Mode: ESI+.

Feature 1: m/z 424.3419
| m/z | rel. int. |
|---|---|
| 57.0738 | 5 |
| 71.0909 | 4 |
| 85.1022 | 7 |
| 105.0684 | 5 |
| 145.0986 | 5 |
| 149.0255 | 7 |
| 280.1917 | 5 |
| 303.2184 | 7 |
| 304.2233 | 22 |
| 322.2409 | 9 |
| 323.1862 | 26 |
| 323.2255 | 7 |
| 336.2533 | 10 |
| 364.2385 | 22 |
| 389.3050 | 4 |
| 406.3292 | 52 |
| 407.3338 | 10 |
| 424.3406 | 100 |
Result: Best ion formula, uncertain: C25H46NO4+. This scan alone may not settle the call. RT 117 s.

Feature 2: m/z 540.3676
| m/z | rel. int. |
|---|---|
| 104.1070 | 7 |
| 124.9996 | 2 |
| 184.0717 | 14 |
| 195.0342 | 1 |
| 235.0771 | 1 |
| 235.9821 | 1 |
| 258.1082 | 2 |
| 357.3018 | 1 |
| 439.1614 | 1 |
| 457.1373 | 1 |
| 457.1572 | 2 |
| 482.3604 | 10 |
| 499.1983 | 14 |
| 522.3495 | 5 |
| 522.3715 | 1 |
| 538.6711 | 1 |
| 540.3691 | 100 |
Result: Best ion formula, uncertain: C26H55NO8P+. This ion alone may not settle the call. RT 111 s.

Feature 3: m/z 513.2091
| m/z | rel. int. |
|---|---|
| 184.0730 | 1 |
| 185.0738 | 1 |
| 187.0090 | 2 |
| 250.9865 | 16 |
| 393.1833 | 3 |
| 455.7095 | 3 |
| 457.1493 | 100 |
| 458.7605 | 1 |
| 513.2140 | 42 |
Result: Best ion formula, uncertain: C28H33O9+. This scan alone may not settle the call. (p = 0.70). RT 108 s.
Peaks: 513.2140 = C28H33O9+ precursor; 457.1493 = C24H25O9+ (loss of C4H8)
Candidates for C28H32O9 [M+H]+, with the chance of each: COc1c(O)cc2oc(-c3cc(CCC(C)COC=O)c4c(c3)CCC(C)(C)O4)c(OC)c(=O)c2c1O: 0.33; not listed: 0.67

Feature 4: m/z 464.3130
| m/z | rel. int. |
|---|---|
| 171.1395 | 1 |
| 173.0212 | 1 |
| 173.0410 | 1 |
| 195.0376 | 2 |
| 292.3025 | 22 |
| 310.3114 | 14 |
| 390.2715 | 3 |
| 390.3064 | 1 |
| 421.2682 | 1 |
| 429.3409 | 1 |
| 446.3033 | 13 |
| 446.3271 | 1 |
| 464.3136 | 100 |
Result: Ion formula C23H47NO6P+; adduct and structure open. This scan alone may not settle the call. (p = 0.93). RT 133 s.
Peaks: 464.3136 = C23H47NO6P+ precursor; 446.3033 = C23H45NO5P+ (loss of H2O); 310.3114 = C20H40NO+ (loss of C3H7O5P); 173.0212 = C3H10O6P+

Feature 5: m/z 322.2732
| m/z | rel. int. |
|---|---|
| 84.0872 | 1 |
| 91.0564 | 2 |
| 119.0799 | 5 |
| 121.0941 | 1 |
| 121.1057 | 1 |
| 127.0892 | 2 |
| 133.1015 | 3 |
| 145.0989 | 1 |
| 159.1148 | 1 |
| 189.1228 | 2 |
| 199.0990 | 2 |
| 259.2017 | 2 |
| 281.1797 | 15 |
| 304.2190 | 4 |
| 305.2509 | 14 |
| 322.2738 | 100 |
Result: Ion formula C20H36NO2+; adduct and structure open. RT 110 s.

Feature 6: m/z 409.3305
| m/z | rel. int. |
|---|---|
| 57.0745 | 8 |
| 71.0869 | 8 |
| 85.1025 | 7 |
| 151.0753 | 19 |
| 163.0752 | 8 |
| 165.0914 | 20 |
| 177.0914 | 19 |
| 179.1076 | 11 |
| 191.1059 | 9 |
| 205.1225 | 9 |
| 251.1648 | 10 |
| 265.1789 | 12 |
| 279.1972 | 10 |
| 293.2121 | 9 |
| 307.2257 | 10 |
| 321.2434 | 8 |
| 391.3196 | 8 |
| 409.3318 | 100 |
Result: Best ion formula, uncertain: C25H45O4+. This scan alone may not settle the call. (p = 0.78). RT 120 s.
Peaks: 409.3318 = C25H45O4+ precursor; 391.3196 = C25H43O3+ (loss of H2O); 321.2434 = C20H33O3+ (loss of C5H12O); 307.2257 = C19H31O3+ (loss of C6H14O); 293.2121 = C18H29O3+ (loss of C7H16O); 279.1972 = C17H27O3+ (loss of C8H18O); 265.1789 = C16H25O3+ (loss of C9H20O); 251.1648 = C15H23O3+ (loss of C10H22O); 205.1225 = C13H17O2+; 191.1059 = C12H15O2+; 179.1076 = C11H15O2+; 177.0914 = C11H13O2+; 165.0914 = C10H13O2+; 163.0752 = C10H11O2+; 151.0753 = C9H11O2+

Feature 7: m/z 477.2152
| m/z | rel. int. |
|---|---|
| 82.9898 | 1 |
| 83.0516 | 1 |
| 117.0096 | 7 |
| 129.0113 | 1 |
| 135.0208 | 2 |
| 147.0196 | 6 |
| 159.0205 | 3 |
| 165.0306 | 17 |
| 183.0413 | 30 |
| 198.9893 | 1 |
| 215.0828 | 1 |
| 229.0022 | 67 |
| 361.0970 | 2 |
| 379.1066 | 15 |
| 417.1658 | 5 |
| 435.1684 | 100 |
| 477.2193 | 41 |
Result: Best ion formula, uncertain: C22H39O7P2+. Class: Benzene and substituted derivatives. (p = 0.74). RT 108 s.
Peaks: 477.2193 = C22H39O7P2+ precursor; 435.1684 = C19H33O7P2+ (loss of C3H6); 379.1066 = C15H25O7P2+ (loss of C7H14); 229.0022 = C5H11O6P2+; 165.0306 = C5H10O4P+

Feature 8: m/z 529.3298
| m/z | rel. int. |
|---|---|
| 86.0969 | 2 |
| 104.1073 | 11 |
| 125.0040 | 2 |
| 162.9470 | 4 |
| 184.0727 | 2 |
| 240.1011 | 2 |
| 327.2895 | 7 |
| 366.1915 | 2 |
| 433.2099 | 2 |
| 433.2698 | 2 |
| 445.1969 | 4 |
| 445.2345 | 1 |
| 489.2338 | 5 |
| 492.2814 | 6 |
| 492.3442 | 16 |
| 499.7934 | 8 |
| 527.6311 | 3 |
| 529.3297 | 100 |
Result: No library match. No confident formula. Small ions: 104.1073 C5H14NO+, 86.0969 C5H12N+. RT 121 s.

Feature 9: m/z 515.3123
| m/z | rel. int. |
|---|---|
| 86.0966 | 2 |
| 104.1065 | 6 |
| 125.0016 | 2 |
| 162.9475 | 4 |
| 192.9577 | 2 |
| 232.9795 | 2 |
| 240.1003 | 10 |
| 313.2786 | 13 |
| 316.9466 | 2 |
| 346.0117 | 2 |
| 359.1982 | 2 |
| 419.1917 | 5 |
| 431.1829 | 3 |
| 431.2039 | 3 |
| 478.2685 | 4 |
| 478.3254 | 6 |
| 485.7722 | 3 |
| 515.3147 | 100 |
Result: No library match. No confident formula. Small ions: 104.1065 C5H14NO+, 86.0966 C5H12N+. RT 91 s.

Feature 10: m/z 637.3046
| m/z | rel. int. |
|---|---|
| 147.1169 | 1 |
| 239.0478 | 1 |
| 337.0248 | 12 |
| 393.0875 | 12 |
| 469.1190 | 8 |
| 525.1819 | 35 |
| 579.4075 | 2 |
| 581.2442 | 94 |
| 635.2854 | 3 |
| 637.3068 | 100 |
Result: Best ion formula, uncertain: C33H51O8P2+. This ion alone may not settle the call. (p = 0.76). RT 156 s.
Peaks: 637.3068 = C33H51O8P2+ precursor; 581.2442 = C29H43O8P2+ (loss of C4H8); 525.1819 = C25H35O8P2+ (loss of C8H16); 469.1190 = C21H27O8P2+ (loss of C12H24); 393.0875 = C15H23O8P2+

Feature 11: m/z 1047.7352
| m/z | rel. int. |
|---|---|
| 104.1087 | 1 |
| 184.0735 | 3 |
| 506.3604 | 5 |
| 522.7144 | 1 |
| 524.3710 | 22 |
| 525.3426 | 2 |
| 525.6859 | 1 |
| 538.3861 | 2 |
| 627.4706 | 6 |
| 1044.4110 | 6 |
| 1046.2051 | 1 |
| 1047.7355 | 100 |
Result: Ion formula C52H109N2O14P2+; adduct and structure open. RT 145 s.

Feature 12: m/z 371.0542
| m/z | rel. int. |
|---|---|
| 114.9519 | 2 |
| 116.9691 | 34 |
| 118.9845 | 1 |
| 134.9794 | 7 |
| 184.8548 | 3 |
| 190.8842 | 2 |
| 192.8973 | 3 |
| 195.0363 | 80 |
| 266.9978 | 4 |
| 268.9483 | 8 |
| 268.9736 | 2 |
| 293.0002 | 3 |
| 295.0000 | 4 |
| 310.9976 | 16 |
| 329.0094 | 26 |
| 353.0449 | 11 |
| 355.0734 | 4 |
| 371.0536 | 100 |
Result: Likely metal adduct ion. (p = 0.78). RT 128 s.

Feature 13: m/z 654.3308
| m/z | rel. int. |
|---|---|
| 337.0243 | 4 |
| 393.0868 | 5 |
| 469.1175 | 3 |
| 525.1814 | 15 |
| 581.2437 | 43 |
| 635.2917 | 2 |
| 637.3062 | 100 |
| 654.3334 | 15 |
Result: [M+NH4]+ of C33H50O8P2; best candidate, uncertain: CC(C)(C)c1ccc(OP2(=O)OCC3(CO2)COP(=O)(Oc2ccc(C(C)(C)C)cc2C(C)(C)C)OC3)c(C(C)(C)C)c1. (p = 0.63). RT 156 s.
Peaks: 654.3334 = C33H54NO8P2+ precursor; 637.3062 = C33H51O8P2+ (loss of NH3); 581.2437 = C29H43O8P2+ (loss of C4H11N); 525.1814 = C25H35O8P2+ (loss of C8H19N); 393.0868 = C15H23O8P2+
Candidates for C33H50O8P2 [M+NH4]+, with the chance of each: CC(C)(C)c1ccc(OP2(=O)OCC3(CO2)COP(=O)(Oc2ccc(C(C)(C)C)cc2C(C)(C)C)OC3)c(C(C)(C)C)c1: 0.63; not listed: 0.37

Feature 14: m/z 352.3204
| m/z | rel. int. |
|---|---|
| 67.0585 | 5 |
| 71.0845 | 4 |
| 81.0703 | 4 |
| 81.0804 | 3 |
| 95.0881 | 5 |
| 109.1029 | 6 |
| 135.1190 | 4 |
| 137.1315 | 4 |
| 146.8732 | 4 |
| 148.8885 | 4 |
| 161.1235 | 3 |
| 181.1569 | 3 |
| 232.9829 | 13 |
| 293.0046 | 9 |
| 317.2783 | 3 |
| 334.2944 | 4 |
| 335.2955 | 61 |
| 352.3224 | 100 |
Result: Ion formula C22H42NO2+; adduct and structure open. This scan alone may not settle the call. (p = 0.93). RT 125 s.
Peaks: 352.3224 = C22H42NO2+ precursor; 335.2955 = C22H39O2+ (loss of NH3); 81.0703 = C6H9+

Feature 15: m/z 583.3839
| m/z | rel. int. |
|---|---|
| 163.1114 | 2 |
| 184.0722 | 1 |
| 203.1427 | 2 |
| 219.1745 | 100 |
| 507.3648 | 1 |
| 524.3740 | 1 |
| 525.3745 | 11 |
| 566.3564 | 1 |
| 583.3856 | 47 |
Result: Best ion formula, uncertain: C33H51N4O5+. (p = 0.57). RT 151 s.
Peaks: 583.3856 = C33H51N4O5+ precursor; 219.1745 = C15H23O+
Candidates for C33H47N3O5 [M+NH4]+, with the chance of each: CC(C)(C)c1cc(Cn2c(=O)[nH]c(=O)n(Cc3cc(C(C)(C)C)c(O)c(C(C)(C)C)c3)c2=O)cc(C(C)(C)C)c1O: 0.46; not listed: 0.54

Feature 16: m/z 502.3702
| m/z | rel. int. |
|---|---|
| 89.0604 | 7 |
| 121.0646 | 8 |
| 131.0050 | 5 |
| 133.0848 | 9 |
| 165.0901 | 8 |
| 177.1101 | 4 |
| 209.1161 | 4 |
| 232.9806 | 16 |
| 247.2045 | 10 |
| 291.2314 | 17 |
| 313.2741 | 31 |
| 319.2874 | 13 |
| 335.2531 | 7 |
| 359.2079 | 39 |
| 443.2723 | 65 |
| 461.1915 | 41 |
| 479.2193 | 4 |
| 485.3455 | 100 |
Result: [M+NH4]+ of C27H48O7; best candidate, uncertain: CCCCCCCCCc1ccc(OCCOCCOCCOCCOCCOCCO)cc1. (p = 0.56). RT 91 s.
Peaks: 485.3455 = C27H49O7+ (loss of NH3); 359.2079 = C18H31O7+ (loss of C9H21N); 319.2874 = C21H37NO+•; 313.2741 = C19H37O3+ (loss of C8H15NO4); 247.2045 = C17H27O+; 165.0901 = C10H13O2+; 121.0646 = C8H9O+
Candidates for C27H48O7 [M+NH4]+, with the chance of each: CCCCCCCCCc1ccc(OCCOCCOCCOCCOCCOCCO)cc1: 0.56; CCCCCCCCCc1ccccc1OCCOCCOCCOCCOCCOCCO: 0.05; not listed: 0.39

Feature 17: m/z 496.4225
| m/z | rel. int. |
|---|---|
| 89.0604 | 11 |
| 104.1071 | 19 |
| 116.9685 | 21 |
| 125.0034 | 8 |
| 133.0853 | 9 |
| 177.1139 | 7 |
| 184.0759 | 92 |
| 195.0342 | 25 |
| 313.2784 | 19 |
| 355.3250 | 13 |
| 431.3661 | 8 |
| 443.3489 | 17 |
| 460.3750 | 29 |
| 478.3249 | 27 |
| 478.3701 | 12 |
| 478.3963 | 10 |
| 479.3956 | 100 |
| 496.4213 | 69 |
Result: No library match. Tentative formulas, best first: C30H55N3NaO+ (45% of fragment height). Top candidate: [M+Na]+ of C30H55N3O. If C30H55N3NaO+: assigned ions: 479.3956 C30H52N2NaO+, 104.1071 C5H14NO+. Precursor loses NH3 to 479.3956. RT 155 s.

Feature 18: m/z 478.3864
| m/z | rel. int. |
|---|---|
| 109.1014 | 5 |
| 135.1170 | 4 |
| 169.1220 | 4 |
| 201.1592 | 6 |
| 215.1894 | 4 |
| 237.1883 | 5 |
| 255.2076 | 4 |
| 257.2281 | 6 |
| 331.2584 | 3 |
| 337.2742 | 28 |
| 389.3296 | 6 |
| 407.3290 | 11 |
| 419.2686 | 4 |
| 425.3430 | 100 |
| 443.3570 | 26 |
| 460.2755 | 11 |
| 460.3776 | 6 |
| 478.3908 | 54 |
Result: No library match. Tentative formulas, best first: C29H52NO4+ (62% of fragment height). Top candidate: [M+H]+ of C29H51NO4. If C29H52NO4+: fragment formulas: 460.3776 C29H50NO3+, 425.3430 C29H45O2+, 407.3290 C29H43O+, 337.2742 C21H37O3+, 257.2281 C19H29+, 169.1220 C10H17O2+, 109.1014 C8H13+. RT 90 s.

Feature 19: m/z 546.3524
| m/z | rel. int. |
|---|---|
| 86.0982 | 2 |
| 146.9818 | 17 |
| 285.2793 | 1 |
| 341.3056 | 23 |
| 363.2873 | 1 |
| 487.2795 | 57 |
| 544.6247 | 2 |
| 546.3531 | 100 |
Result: Probably LPC 18:0, C26H54NO7P, as [M+Na]+. (p = 0.74). RT 133 s.
Peaks: 546.3531 = C26H54NNaO7P+ precursor; 487.2795 = C23H45NaO7P+ (loss of C3H9N); 341.3056 = C21H41O3+; 146.9818 = C2H5NaO4P+

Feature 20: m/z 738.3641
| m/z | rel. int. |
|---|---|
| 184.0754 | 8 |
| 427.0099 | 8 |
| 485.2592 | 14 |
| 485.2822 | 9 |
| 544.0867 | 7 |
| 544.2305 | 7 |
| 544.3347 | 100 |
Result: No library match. Tentative formulas, best first: C44H52NO9+ (91% of fragment height). RT 116 s.

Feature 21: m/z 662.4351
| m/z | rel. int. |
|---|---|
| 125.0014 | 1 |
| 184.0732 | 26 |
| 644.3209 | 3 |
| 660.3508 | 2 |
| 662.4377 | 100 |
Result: Best ion formula, uncertain: C34H65NO9P+. (p = 0.62). RT 158 s.
Peaks: 662.4377 = C34H65NO9P+ precursor; 184.0732 = C5H15NO4P+

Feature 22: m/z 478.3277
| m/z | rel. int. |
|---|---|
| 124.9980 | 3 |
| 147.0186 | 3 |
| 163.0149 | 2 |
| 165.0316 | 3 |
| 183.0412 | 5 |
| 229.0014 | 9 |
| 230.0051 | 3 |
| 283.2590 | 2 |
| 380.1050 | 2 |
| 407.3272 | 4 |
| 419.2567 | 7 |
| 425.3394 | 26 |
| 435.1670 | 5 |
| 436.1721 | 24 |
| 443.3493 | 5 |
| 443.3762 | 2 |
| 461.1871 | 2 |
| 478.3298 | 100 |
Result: Best ion formula, uncertain: C24H49NO6P+. This scan alone may not settle the call. RT 100 s.

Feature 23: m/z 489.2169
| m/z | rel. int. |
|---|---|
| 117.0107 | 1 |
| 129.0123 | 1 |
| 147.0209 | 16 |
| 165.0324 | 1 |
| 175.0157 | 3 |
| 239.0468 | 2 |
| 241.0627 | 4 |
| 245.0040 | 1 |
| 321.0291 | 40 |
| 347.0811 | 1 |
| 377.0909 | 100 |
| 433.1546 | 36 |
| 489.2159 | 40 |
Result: Best ion formula, uncertain: C23H39O7P2+. This ion alone may not settle the call. (p = 0.58). RT 128 s.
Peaks: 489.2159 = C23H39O7P2+ precursor; 433.1546 = C19H31O7P2+ (loss of C4H8); 377.0909 = C15H23O7P2+ (loss of C8H16); 321.0291 = C11H15O7P2+ (loss of C12H24); 147.0209 = C5H8O3P+

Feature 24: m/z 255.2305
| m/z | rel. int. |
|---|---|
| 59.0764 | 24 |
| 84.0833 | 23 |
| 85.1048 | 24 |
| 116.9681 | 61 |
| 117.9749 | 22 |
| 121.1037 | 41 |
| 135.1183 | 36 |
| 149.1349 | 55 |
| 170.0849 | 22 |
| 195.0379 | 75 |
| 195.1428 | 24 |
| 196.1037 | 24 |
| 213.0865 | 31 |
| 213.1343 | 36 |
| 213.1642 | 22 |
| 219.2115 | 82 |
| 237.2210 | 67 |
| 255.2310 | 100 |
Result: Best ion formula, uncertain: C16H31O2+. Much of the strong signal is not assigned to this ion. RT 130 s.

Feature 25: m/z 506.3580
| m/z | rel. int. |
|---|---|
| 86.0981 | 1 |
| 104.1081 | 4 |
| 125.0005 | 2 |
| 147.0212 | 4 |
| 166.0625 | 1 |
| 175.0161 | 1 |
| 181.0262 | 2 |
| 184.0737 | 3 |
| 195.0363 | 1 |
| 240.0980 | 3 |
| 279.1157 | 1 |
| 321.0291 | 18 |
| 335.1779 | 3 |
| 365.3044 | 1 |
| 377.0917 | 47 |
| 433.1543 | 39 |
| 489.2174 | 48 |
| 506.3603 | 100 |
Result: Best ion formula, uncertain: C26H53NO6P+. Much of the strong signal is not assigned to this ion. RT 125 s.

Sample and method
Species named by the depositors: Homo sapiens/Rattus norvegicus
Method: QTOF positive mode
Project: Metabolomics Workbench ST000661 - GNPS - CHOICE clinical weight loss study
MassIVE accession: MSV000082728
